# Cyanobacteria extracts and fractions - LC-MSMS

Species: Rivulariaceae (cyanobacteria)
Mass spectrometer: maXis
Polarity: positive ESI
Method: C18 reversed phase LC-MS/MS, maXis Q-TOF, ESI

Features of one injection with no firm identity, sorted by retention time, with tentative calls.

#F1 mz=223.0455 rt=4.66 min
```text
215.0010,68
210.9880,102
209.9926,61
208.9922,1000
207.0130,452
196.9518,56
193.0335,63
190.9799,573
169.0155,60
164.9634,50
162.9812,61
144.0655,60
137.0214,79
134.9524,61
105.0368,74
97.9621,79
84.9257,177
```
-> Likely inorganic or metal-containing ion. This scan alone may not settle the call. (p = 0.77)

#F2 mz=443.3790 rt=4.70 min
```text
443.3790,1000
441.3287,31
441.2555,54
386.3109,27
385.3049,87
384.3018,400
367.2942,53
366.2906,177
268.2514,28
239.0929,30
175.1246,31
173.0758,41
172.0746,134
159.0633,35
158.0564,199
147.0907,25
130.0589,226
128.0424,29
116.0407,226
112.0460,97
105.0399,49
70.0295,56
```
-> Mass differences fit C3H9N to 384.3018. Low-mass fragments fit 70.0295 C3H4NO+.

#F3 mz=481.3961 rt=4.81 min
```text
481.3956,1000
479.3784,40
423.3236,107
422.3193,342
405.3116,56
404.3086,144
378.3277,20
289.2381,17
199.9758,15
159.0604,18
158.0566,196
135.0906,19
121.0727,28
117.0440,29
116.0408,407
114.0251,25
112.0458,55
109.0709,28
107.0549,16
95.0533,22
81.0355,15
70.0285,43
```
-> Mass differences fit C3H9N to 422.3193. Low-mass fragments fit 70.0285 C3H4NO+.
